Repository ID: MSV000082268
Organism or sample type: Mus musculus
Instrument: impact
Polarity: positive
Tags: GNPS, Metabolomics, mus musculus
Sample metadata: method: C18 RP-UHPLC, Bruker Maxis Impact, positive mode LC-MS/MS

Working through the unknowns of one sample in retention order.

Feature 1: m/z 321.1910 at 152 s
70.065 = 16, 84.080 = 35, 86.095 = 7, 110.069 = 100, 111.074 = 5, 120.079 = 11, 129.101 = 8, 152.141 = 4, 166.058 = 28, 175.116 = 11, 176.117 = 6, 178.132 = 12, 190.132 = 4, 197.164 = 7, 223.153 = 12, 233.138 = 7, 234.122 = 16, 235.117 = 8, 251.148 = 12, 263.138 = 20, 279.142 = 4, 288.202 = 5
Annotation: Low-mass fragments fit 86.095 C5H12N+, 84.080 C5H10N+, 70.065 C4H8N+.

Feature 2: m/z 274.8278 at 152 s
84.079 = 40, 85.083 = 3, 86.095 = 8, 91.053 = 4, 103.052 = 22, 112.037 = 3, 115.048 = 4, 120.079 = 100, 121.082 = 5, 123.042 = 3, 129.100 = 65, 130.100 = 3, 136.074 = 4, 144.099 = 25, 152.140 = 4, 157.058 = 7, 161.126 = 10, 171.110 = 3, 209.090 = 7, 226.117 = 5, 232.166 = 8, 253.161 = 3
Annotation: Unassigned.

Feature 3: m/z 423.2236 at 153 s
84.044 = 12 "C4H6NO+", 86.095 = 80 "C5H12N+", 101.069 = 10, 129.100 = 12, 131.116 = 100, 132.119 = 7, 136.074 = 46, 152.104 = 15 "C7H12N4+•", 165.053 = 23 "C7H7N3O2+•", 182.079 = 65, 197.127 = 7 "C10H17N2O2+", 208.095 = 38, 214.152 = 10, 225.121 = 23 "C11H17N2O3+ loss of C9H14N2O3", 242.148 = 23 "C11H20N3O3+ loss of C9H11NO3", 246.121 = 7, 247.106 = 56 "C13H15N2O3+ loss of C7H16N2O3", 248.107 = 7, 292.127 = 96 "C14H18N3O4+ loss of C6H13NO2", 293.113 = 55 "C14H17N2O5+ loss of C6H14N2O", 294.117 = 9, 310.138 = 12 "C14H20N3O5+ loss of C6H11NO"
Annotation: The ion is C20H31N4O6+. (p = 0.99)

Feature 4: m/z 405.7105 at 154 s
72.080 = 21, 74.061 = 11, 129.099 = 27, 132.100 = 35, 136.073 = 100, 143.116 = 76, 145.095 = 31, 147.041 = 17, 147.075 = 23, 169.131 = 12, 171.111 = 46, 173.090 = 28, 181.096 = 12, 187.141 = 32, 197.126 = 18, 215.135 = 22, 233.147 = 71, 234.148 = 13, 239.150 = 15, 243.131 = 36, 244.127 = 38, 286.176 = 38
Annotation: Low-mass fragments fit 147.075 C5H11N2O3+, 74.061 C3H8NO+, 72.080 C4H10N+.

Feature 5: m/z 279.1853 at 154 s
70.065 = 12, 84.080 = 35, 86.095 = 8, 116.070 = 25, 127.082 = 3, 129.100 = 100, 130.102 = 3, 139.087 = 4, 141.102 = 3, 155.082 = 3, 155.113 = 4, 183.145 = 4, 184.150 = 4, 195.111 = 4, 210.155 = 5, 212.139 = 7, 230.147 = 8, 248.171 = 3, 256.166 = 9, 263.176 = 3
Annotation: Low-mass fragments fit 116.070 C5H10NO2+, 84.080 C5H10N+, 70.065 C4H8N+.

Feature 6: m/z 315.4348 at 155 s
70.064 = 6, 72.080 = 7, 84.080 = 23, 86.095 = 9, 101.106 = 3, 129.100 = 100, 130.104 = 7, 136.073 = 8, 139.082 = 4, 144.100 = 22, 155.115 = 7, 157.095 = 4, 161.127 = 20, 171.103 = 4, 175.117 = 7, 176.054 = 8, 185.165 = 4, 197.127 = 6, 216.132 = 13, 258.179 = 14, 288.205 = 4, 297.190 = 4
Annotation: Low-mass fragments fit 86.095 C5H12N+, 84.080 C5H10N+, 72.080 C4H10N+, 70.064 C4H8N+.

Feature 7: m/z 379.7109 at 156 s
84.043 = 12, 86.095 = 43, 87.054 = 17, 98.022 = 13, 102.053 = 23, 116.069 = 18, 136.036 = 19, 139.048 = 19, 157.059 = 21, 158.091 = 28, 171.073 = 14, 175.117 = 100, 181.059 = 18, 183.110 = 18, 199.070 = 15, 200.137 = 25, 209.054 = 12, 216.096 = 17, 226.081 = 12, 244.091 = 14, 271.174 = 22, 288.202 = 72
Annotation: Low-mass fragments fit 102.053 C4H8NO2+, 87.054 C3H7N2O+, 86.095 C5H12N+.

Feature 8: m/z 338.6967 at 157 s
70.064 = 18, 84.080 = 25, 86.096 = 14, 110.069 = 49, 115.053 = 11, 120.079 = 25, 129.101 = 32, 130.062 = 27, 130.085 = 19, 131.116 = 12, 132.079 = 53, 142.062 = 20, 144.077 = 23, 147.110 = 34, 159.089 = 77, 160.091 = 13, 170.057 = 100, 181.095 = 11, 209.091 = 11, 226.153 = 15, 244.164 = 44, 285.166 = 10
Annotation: Low-mass fragments fit 86.096 C5H12N+, 84.080 C5H10N+, 70.064 C4H8N+.

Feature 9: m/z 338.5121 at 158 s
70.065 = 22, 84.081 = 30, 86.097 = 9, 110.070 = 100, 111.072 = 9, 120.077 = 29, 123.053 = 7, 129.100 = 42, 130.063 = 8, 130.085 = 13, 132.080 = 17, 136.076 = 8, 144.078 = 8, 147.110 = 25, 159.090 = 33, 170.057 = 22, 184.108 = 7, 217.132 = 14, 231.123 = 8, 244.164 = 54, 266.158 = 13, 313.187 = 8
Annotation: Low-mass fragments fit 86.097 C5H12N+, 84.081 C5H10N+, 70.065 C4H8N+.

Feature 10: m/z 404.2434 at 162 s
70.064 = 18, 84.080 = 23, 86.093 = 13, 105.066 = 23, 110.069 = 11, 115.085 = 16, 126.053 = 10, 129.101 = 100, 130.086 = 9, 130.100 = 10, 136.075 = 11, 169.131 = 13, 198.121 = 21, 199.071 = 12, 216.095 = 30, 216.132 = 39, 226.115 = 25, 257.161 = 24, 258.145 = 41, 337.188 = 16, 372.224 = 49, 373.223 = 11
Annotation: Low-mass fragments fit 84.080 C5H10N+, 70.064 C4H8N+.

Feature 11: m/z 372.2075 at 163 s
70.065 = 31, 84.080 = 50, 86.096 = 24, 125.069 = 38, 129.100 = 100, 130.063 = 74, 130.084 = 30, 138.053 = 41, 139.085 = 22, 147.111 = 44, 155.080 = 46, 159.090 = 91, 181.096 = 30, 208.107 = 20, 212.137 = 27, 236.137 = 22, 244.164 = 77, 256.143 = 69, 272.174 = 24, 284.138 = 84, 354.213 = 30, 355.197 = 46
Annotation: Low-mass fragments fit 86.096 C5H12N+, 84.080 C5H10N+, 70.065 C4H8N+.

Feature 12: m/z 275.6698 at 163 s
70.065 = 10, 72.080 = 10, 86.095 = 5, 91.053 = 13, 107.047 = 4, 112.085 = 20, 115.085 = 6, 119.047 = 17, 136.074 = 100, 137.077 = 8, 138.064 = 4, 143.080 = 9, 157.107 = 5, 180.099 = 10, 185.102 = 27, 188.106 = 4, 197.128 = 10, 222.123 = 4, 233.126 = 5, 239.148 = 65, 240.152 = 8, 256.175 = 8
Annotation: Low-mass fragments fit 72.080 C4H10N+, 70.065 C4H8N+.

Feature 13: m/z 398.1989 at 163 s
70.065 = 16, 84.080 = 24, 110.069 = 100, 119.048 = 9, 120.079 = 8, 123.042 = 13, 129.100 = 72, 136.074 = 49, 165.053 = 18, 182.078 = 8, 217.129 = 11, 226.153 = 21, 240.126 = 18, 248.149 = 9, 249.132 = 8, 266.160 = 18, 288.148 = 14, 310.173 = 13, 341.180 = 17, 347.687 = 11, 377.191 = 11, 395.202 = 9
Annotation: Low-mass fragments fit 84.080 C5H10N+, 70.065 C4H8N+.

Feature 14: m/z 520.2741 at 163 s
70.064 = 18 "C4H8N+", 84.080 = 29 "C5H10N+", 129.101 = 56, 130.048 = 59, 136.074 = 100, 137.078 = 12, 147.075 = 53, 155.116 = 12, 181.132 = 20, 182.132 = 13, 183.111 = 14, 183.147 = 51, 200.138 = 23 "C9H18N3O2+", 233.128 = 23 "C13H17N2O2+", 261.121 = 12, 281.196 = 31, 282.180 = 17 "C14H24N3O3+", 299.207 = 45 "C14H27N4O3+", 300.212 = 12, 396.261 = 29, 480.220 = 13, 497.251 = 19
Annotation: Ion formula probably C25H38N5O7+. A better scan would help confirm this. (p = 0.53)

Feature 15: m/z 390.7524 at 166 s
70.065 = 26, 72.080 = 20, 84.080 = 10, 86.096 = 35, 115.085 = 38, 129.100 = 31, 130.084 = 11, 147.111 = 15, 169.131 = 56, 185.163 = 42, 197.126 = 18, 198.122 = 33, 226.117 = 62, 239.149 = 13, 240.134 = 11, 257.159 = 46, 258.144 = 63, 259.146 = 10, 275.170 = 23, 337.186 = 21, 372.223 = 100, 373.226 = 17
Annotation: Low-mass fragments fit 86.096 C5H12N+, 84.080 C5H10N+, 72.080 C4H10N+, 70.065 C4H8N+.
